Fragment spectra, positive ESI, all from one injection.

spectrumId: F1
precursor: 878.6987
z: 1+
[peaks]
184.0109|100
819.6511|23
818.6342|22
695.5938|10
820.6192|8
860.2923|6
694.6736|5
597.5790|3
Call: Tentative composition C52H97NO7P+. This scan alone may not settle the call. Some main peaks are unassigned, so the spectrum may be mixed. Elutes at 1439 s.

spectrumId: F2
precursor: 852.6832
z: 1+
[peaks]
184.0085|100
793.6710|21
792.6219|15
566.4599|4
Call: Tentative composition C50H95NO7P+. This scan alone may not settle the call. Elutes at 1442 s.

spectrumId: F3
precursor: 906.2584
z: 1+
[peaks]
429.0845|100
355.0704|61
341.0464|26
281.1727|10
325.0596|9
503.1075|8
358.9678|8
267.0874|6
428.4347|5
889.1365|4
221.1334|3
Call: Likely siloxane background ion. This scan alone may not settle the call. (p = 0.93). Elutes at 1446 s.

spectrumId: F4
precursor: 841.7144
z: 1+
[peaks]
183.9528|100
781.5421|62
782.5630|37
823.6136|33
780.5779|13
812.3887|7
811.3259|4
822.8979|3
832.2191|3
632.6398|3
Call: Composition C49H98N2O6P+; not identified further. This scan alone may not settle the call. Some main peaks are unassigned, so the spectrum may be mixed. Elutes at 1449 s.

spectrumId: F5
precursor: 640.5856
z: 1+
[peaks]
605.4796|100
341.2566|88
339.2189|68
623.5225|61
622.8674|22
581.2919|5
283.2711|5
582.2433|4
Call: Tentative composition C39H78NO5+. Some main peaks are unassigned, so the spectrum may be mixed. Elutes at 1453 s.

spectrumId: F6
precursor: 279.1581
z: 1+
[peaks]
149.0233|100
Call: C16H23O4+; most likely C16H22O4 as [M+H]+. No structure assigned. Likely class: Benzene and substituted derivatives. (p = 0.77). Elutes at 1453 s.
Chance of each structure for C16H22O4 [M+H]+: 0.27 Dibutyl phthalate, CCCCOC(=O)c1ccccc1C(=O)OCCCC | 0.06 Diisobutyl phthalate, CC(C)COC(=O)c1ccccc1C(=O)OCC(C)C | 0.05 Octyl hydrogen phthalate, CCCCCCCCOC(=O)c1ccccc1C(=O)O | 0.62 something else
Fragment ions: 149.0233: C8H5O3+ (C8H18O lost)

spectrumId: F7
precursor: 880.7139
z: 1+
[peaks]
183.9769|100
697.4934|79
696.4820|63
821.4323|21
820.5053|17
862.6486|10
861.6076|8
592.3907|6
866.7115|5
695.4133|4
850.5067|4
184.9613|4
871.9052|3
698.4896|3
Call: Tentatively the lipid PC 44:2 (C52H100NO8P, [M+H-H2O]+). Some main peaks are unassigned, so the spectrum may be mixed. Elutes at 1456 s.

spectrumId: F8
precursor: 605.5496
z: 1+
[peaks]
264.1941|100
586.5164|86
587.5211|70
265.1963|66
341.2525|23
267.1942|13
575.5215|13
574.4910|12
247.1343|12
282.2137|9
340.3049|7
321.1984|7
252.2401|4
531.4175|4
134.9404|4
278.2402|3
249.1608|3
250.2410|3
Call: Tentative composition C39H73O4+. This scan alone may not settle the call. Some main peaks are unassigned, so the spectrum may be mixed. Elutes at 1456 s.

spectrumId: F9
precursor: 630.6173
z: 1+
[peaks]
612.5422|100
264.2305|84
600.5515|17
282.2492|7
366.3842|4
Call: Tentative composition C42H80NO2+. This scan alone may not settle the call. Some main peaks are unassigned, so the spectrum may be mixed. Elutes at 1462 s.

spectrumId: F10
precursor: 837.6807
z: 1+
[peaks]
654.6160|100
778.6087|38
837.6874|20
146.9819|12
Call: Likely the lipid SM 42:1;O2 (C47H95N2O6P, [M+Na]+). (p = 0.83). Elutes at 1462 s.
Fragment ions: 146.9819: C2H5NaO4P+ | 778.6087: C44H86NNaO6P+ (C3H9N lost) | 837.6874: C47H95N2NaO6P+ (precursor)

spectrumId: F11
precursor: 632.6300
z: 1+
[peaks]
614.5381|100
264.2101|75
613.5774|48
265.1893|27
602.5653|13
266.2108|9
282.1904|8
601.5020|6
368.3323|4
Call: Composition C42H82NO2+; not identified further. This scan alone may not settle the call. Some main peaks are unassigned, so the spectrum may be mixed. Elutes at 1464 s.

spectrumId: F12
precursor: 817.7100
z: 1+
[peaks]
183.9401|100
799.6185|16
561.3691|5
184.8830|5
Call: Tentative composition C47H98N2O6P+. This scan alone may not settle the call. Some main peaks are unassigned, so the spectrum may be mixed. Elutes at 1468 s.

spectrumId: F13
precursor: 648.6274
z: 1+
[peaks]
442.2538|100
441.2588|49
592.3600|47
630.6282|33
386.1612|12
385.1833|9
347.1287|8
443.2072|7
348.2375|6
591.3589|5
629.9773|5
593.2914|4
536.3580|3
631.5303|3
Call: Tentative composition C42H82NO3+. Some main peaks are unassigned, so the spectrum may be mixed. Elutes at 1469 s.

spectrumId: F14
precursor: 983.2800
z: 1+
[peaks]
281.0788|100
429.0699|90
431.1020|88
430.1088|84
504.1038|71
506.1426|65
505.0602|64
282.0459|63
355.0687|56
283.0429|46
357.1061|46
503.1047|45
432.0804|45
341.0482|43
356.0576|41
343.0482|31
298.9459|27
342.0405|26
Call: Tentative composition C43H52NO25+. What was isolated is the M+1 isotope of that ion. (p = 0.70). Elutes at 1470 s.

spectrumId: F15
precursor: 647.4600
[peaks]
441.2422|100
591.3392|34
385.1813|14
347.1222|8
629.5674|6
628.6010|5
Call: Composition C42H64O3P+; not identified further. This scan alone may not settle the call. Some main peaks are unassigned, so the spectrum may be mixed. Elutes at 1474 s.

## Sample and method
Organism: Homo sapiens
MS platform: LTQ Velos ETD
Clinical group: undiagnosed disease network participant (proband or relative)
Material: blood plasma
Method: LC-MS/MS lipidomics, positive mode
Title: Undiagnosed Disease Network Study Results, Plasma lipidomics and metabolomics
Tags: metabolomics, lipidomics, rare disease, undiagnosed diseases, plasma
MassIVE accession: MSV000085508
